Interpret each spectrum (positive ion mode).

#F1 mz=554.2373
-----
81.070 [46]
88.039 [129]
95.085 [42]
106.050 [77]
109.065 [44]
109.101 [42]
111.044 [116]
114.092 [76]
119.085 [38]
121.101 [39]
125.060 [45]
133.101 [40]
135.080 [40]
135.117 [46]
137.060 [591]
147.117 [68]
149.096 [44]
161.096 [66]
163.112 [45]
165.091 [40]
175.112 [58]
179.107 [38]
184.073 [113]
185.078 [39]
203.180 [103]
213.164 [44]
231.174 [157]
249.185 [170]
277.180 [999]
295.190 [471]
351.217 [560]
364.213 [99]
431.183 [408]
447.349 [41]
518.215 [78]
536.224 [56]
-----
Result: Formula candidates: C23H41NO12P+ (score 0.77, explains 100%). If right, neutral C23H40NO12P, [M+H]+. Under C23H41NO12P+: fragments: 536.224 C23H39NO11P+, 518.215 C23H37NO10P+, 431.183 C20H32O8P+, 364.213 C20H30NO5+, 351.217 C20H31O5+, 295.190 C17H27O4+, 277.180 C17H25O3+, 249.185 C16H25O2+, 231.174 C16H23O+, 213.164 C16H21+, 203.180 C15H23+, 184.073 C5H15NO4P+, 175.112 C12H15O+, 165.091 C10H13O2+, 163.112 C11H15O+, 161.096 C11H13O+, 149.096 C10H13O+, 147.117 C11H15+, 137.060 C8H9O2+, 135.117 C10H15+, 135.080 C9H11O+, 125.060 C7H9O2+, 114.092 C6H12NO+, 111.044 C6H7O2+, 109.101 C8H13+, 109.065 C7H9O+, 106.050 C3H8NO3+, 95.085 C7H11+, 88.039 C3H6NO2+, 81.070 C6H9+. Retention 6.5 min.

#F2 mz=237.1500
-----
93.070 [183] C7H9+
95.086 [146] C7H11+
105.070 [209] C8H9+
107.049 [287] C7H7O+
107.086 [303] C8H11+
109.065 [186] C7H9O+
111.080 [224] C7H11O+
117.070 [138] C9H9+
119.086 [200] C9H11+
121.065 [263] C8H9O+
121.101 [321] C9H13+
123.080 [898] C8H11O+
131.086 [242] C10H11+
133.101 [220] C10H13+
135.081 [223] C9H11O+
135.117 [148] C10H15+
145.101 [263] C11H13+ (C3H8O3 lost)
149.096 [256] C10H13O+ (C4H8O2 lost)
159.080 [204] C11H11O+ (C3H10O2 lost)
159.117 [381] C12H15+ (C2H6O3 lost)
160.069 [138]
161.096 [140] C11H13O+ (C3H8O2 lost)
163.075 [281] C10H11O2+ (C4H10O lost)
163.112 [205] C11H15O+ (C3H6O2 lost)
167.071 [219] C9H11O3+ (C5H10 lost)
173.133 [193] C13H17+ (CH2O2 + H2O lost)
177.091 [388] C11H13O2+ (C3H8O lost)
177.128 [269] C12H17O+ (C2H4O2 lost)
191.107 [530] C12H15O2+ (C2H6O lost)
191.143 [176] C13H19O+ (CH2O2 lost)
193.065 [171]
205.086 [163]
205.123 [371] C13H17O2+ (CH4O lost)
219.103 [207]
219.138 [500] C14H19O2+ (H2O lost)
237.148 [999] C14H21O3+ precursor
-----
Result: C14H21O3+; most likely C14H20O3 as [M+H]+. No structure assigned. Retention 6.6 min.

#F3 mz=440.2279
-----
93.070 [249] C7H9+
95.086 [257] C7H11+
99.044 [241] C5H7O2+
114.128 [348]
119.086 [252] C9H11+
133.101 [282] C10H13+
229.123 [245] C15H17O2+
271.132 [249]
285.148 [290]
299.128 [272]
299.164 [268] C19H23O3+
309.148 [241] C20H21O3+
313.143 [368] C19H21O4+
313.179 [336] C20H25O3+
317.175 [257] C19H25O4+
327.159 [465] C20H23O4+
331.154 [247] C19H23O5+
341.175 [435] C21H25O4+ (CH9NO4 lost)
345.133 [269] C19H21O6+ (C3H13NO2 lost)
345.170 [410] C20H25O5+ (C2H9NO3 lost)
359.149 [384] C20H23O6+ (C2H11NO2 lost)
359.186 [710] C21H27O5+ (CH7NO3 lost)
363.141 [300]
363.183 [241]
369.170 [280] C22H25O5+ (H9NO3 lost)
373.122 [245]
373.169 [275]
377.156 [510]
377.203 [340]
387.135 [385]
387.183 [803]
391.133 [353]
405.153 [685]
405.198 [999]
423.153 [609]
423.203 [522]
-----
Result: Composition C22H34NO8+; not identified further. Retention 6.6 min.

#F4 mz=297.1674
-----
79.054 [42] C6H7+
81.070 [72] C6H9+
93.070 [63] C7H9+
95.049 [44] C6H7O+
95.086 [65] C7H11+
105.070 [57] C8H9+
107.086 [71] C8H11+
109.065 [54] C7H9O+
109.101 [48] C8H13+
119.086 [72] C9H11+
121.101 [71] C9H13+
123.081 [72] C8H11O+
133.101 [62] C10H13+
135.081 [56] C9H11O+
141.055 [119] C7H9O3+
145.101 [54] C11H13+
159.080 [48] C11H11O+
159.117 [61] C12H15+
163.076 [41] C10H11O2+
163.112 [42] C11H15O+
173.096 [50] C12H13O+
175.112 [55] C12H15O+
177.091 [50] C11H13O2+
187.112 [42] C13H15O+
191.107 [73] C12H15O2+
201.128 [42] C14H17O+ (H9NaO4 lost)
205.086 [43]
205.123 [51] C13H17O2+ (CH9NaO3 lost)
219.102 [63]
219.139 [56] C14H19O2+ (H7NaO3 lost)
233.117 [56]
261.149 [52]
279.123 [45]
279.159 [106]
280.160 [56]
297.167 [999] C14H26NaO5+ precursor
-----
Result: C14H26NaO5+; most likely C14H26O5 as [M+Na]+. No structure assigned. Another ion of the same compound would help confirm this. Retention 6.6 min.

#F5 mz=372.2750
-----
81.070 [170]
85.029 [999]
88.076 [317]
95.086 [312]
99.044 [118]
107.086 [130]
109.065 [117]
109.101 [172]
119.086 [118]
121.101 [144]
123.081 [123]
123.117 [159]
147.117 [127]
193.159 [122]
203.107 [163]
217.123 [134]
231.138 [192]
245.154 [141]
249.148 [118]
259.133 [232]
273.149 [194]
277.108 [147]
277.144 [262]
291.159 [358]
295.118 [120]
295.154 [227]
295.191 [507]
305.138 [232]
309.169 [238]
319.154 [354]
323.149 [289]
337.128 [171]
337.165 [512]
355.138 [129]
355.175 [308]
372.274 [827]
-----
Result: Tentatively the lipid CAR 13:1;O (C20H37NO5, [M+H]+). Retention 6.6 min.

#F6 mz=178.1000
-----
79.054 [38] C6H7+ (C2H10ClNO lost)
81.070 [49] C6H9+ (C2H8ClNO lost)
83.049 [22]
83.086 [481] C6H11+ (C2H6ClNO lost)
84.081 [14]
86.060 [93] C4H8NO+ (C4H9Cl lost)
88.022 [20]
88.076 [15]
91.054 [14]
97.101 [636] C7H13+ (CH4ClNO lost)
100.076 [75] C5H10NO+ (C3H7Cl lost)
100.112 [106] C6H14N+ (C2H3ClO lost)
105.070 [52]
107.086 [97]
119.049 [14]
122.096 [30]
124.112 [21]
125.096 [333]
142.123 [96] C8H16NO+ (HCl lost)
178.100 [999] C8H17ClNO+ precursor
-----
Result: [M+H]+ of C8H16ClNO; best candidate, uncertain: 8-chlorooctanamide, NC(=O)CCCCCCCCl. Likely class: Fatty Acyls. Retention 6.6 min.
Structure candidates for C8H16ClNO [M+H]+, most likely first: 64% 8-chlorooctanamide, NC(=O)CCCCCCCCl; 36% other

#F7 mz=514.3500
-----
81.070 [95] C6H9+
83.086 [68] C6H11+
87.044 [84] C4H7O2+
89.060 [410]
96.081 [196] C6H10N+
99.044 [647] C5H7O2+
99.081 [90] C6H11O+
100.112 [230] C6H14N+
111.044 [119] C6H7O2+
114.091 [437] C6H12NO+
117.055 [410] C5H9O3+
128.071 [110] C6H10NO2+
129.091 [265] C7H13O2+
133.086 [288]
177.113 [90]
178.123 [77] C11H16NO+
182.154 [235] C11H20NO+
206.118 [196] C12H16NO2+
209.165 [92] C12H21N2O+
210.149 [999] C12H20NO2+
215.129 [183]
224.128 [273] C12H18NO3+
227.177 [65]
228.160 [180] C12H22NO3+
242.175 [192] C13H24NO3+
256.155 [296] C13H22NO4+
259.201 [236] C13H27N2O3+
337.212 [215] C18H29N2O4+
355.260 [120] C19H35N2O4+
369.240 [231] C19H33N2O5+
447.350 [66]
479.175 [73]
482.324 [190] C25H44N3O6+ (CH4O lost)
496.340 [79] C26H46N3O6+ (H2O lost)
497.298 [74]
514.351 [595] C26H48N3O7+ precursor
-----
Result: [M+H]+ of C26H47N3O7; a weak lead is COC(=O)CCCCCNC(=O)CCCCCNC(=O)CCCCCNC(=O)CCCCC(=O)OC or something close to it. Retention 6.6 min.
Structure candidates for C26H47N3O7 [M+H]+, most likely first: 27% COC(=O)CCCCCNC(=O)CCCCCNC(=O)CCCCCNC(=O)CCCCC(=O)OC; 73% other

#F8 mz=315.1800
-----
81.070 [42] C6H9+
83.049 [56] C5H7O+
93.070 [36] C7H9+
95.086 [45] C7H11+
100.112 [62]
107.086 [41] C8H11+
109.065 [37] C7H9O+
111.044 [60] C6H7O2+
119.085 [44] C9H11+
121.101 [32] C9H13+
123.080 [39] C8H11O+
131.086 [32] C10H11+
133.101 [52] C10H13+
135.081 [46] C9H11O+
137.060 [31] C8H9O2+
144.081 [33]
149.060 [38] C9H9O2+
157.101 [38] C12H13+
159.118 [33] C12H15+
161.096 [36] C11H13O+
171.117 [34] C13H15+
177.091 [37]
195.118 [31] C15H15+
205.166 [41]
209.134 [43]
210.150 [51]
211.152 [43]
219.165 [52]
227.107 [31] C15H15O2+ (CH12O4 lost)
255.141 [44]
269.156 [37]
286.180 [50]
297.112 [30]
297.149 [39]
298.180 [115]
315.179 [999] C16H27O6+ precursor
-----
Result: C16H27O6+; most likely C16H26O6 as [M+H]+. No structure assigned. This scan alone may not settle the call. Retention 6.6 min.

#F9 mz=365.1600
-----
81.070 [279] C6H9+
93.070 [223] C7H9+
95.086 [285] C7H11+
107.086 [257] C8H11+
109.065 [226] C7H9O+
119.086 [284] C9H11+
121.101 [249] C9H13+
123.080 [255] C8H11O+
145.101 [225] C11H13+
157.101 [247] C12H13+
159.117 [243] C12H15+
171.117 [304] C13H15+
173.096 [276] C12H13O+
185.133 [261] C14H17+
187.112 [217] C13H15O+
199.112 [268] C14H15O+
203.107 [228] C13H15O2+
213.127 [271] C15H17O+
217.123 [234] C14H17O2+
227.107 [249] C15H15O2+
241.122 [302] C16H17O2+
255.138 [274] C17H19O2+
259.133 [271] C16H19O3+
273.149 [265] C17H21O3+ (C2H4O4 lost)
283.169 [236]
287.128 [256] C17H19O4+ (C2H6O3 lost)
287.164 [226] C18H23O3+ (CH2O4 lost)
301.143 [396] C18H21O4+ (CH2O2 + H2O lost)
301.180 [354]
305.138 [245] C17H21O5+ (C2H4O2 lost)
319.154 [348] C18H23O5+ (CH2O2 lost)
329.138 [217] C19H21O5+ (2 H2O lost)
329.175 [339]
347.149 [421] C19H23O6+ (H2O lost)
347.186 [440]
365.159 [999] C19H25O7+ precursor
-----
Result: C19H25O7+; most likely C19H24O7 as [M+H]+. No structure assigned. Retention 6.7 min.

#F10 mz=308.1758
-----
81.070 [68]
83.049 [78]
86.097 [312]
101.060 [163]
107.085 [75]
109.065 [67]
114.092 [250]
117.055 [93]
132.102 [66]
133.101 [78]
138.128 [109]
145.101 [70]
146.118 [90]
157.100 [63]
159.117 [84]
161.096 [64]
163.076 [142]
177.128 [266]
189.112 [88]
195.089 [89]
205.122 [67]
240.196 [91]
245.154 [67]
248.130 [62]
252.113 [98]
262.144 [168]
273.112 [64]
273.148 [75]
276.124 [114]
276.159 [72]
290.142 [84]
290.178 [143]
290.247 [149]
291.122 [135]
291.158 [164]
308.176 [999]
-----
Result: Composition C19H22N3O+; not identified further. This scan alone may not settle the call. Retention 6.7 min.

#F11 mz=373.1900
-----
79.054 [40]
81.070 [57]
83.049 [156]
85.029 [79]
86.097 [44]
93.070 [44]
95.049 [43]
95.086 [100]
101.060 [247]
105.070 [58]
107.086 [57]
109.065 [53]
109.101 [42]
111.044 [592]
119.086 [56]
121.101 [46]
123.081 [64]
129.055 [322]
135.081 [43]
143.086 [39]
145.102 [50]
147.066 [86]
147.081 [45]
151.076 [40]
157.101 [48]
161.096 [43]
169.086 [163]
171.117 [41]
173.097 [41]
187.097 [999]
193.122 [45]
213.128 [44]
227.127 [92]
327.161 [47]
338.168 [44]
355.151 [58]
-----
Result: Possibly a dimer of the ion at 187.097. By mass alone: 169.086 C9H13O3+, 145.102 C11H13+, 129.055 C6H9O3+, 123.081 C8H11O+, 119.086 C9H11+, 111.044 C6H7O2+, 109.065 C7H9O+, 107.086 C8H11+, 105.070 C8H9+, 101.060 C5H9O2+, 95.086 C7H11+, 85.029 C4H5O2+, 83.049 C5H7O+, 81.070 C6H9+. Retention 6.7 min.

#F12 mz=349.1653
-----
81.070 [252] C6H9+
83.049 [196] C5H7O+
93.070 [207] C7H9+
95.086 [222] C7H11+
105.070 [201] C8H9+
107.086 [249] C8H11+
109.065 [221] C7H9O+
119.086 [276] C9H11+
133.101 [187] C10H13+
145.101 [283] C11H13+
157.102 [232] C12H13+
159.117 [249] C12H15+
171.117 [208] C13H15+
173.096 [196] C12H13O+
175.112 [188] C12H15O+
183.117 [203] C14H15+
187.113 [199] C13H15O+
197.133 [220] C15H17+
201.091 [191] C13H13O2+
215.107 [225] C14H15O2+
225.128 [293] C16H17O+
229.122 [268] C15H17O2+
239.143 [221] C17H19O+
243.138 [288] C16H19O2+
257.154 [274] C17H21O2+ (C2H4O4 lost)
271.133 [339] C17H19O3+ (C2H6O3 lost)
285.149 [464] C18H21O3+ (CH2O2 + H2O lost)
285.185 [231]
289.144 [245] C17H21O4+ (C2H4O2 lost)
303.159 [400] C18H23O4+ (CH2O2 lost)
313.143 [340] C19H21O4+ (2 H2O lost)
313.180 [255]
317.096 [403]
331.154 [526] C19H23O5+ (H2O lost)
331.190 [327]
349.164 [999] C19H25O6+ precursor
-----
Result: C19H25O6+; most likely C19H24O6 as [M+H]+. No structure assigned. Retention 6.7 min.

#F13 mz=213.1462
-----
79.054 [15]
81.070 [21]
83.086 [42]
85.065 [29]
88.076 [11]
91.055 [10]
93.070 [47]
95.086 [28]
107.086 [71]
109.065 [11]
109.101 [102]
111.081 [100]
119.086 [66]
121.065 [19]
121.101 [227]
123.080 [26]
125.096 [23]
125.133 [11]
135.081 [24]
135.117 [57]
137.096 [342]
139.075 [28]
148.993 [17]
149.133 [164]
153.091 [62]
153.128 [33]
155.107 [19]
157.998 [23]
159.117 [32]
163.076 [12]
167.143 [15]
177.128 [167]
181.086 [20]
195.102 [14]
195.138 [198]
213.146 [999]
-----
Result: Composition C10H22NaO3+; not identified further. Another ion of the same compound would help confirm this. Retention 6.7 min.

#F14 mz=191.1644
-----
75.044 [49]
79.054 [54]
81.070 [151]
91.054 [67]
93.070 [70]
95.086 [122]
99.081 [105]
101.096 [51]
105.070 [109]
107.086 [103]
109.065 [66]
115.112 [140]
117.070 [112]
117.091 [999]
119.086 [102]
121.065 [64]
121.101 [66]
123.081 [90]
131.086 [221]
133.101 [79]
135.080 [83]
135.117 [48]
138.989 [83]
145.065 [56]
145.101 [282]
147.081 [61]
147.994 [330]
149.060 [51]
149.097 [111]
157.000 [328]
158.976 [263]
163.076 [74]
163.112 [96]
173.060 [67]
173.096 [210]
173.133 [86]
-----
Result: By mass alone: 117.091 C6H13O2+, 115.112 C7H15O+, 101.096 C6H13O+. Retention 6.7 min.

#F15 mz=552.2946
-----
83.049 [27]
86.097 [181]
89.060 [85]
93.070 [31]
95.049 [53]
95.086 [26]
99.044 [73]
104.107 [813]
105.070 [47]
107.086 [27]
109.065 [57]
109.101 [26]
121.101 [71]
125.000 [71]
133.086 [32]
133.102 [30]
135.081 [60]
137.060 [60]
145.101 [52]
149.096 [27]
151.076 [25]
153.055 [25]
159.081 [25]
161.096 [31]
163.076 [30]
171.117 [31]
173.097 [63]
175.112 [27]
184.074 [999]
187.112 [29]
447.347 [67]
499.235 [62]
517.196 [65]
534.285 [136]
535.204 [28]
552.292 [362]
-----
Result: Losses from the precursor: H2O to 534.285. Formula candidates: C32H42NO7+ (score 0.70, explains 88%). Under C32H42NO7+: peaks explained: 534.285 C32H40NO6+, 173.097 C12H13O+, 145.101 C11H13+, 137.060 C8H9O2+, 135.081 C9H11O+, 121.101 C9H13+, 109.065 C7H9O+, 105.070 C8H9+, 104.107 C5H14NO+, 99.044 C5H7O2+, 95.049 C6H7O+, 86.097 C5H12N+. Retention 6.8 min.

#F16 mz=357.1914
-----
89.060 [20]
95.049 [15]
95.086 [17]
107.086 [14]
113.023 [28] C5H5O3+
123.044 [23]
151.039 [25] C8H7O3+
151.112 [30] C10H15O+
179.107 [54] C11H15O2+
207.102 [135] C12H15O3+
225.112 [37] C12H17O4+
251.128 [620] C14H19O4+
254.212 [25]
269.138 [96] C14H21O5+ (C4H8O2 lost)
295.154 [68] C16H23O5+ (C2H6O2 lost)
313.164 [111] C16H25O6+ (C2H4O lost)
357.192 [999] C18H29O7+ precursor
-----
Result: Tentative composition C18H29O7+. Another ion of the same compound would help confirm this. Retention 6.8 min.

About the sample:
Source given for the study: environmental samples
Mass spectrometer: Q Exactive
Material: reef seawater dissolved organic matter (PPL extract)
Extract: solid-phase extraction (PPL)
Setting: coral reef, Moorea
Study: Environmental Metabolomics from coral reef DOM from Moorea
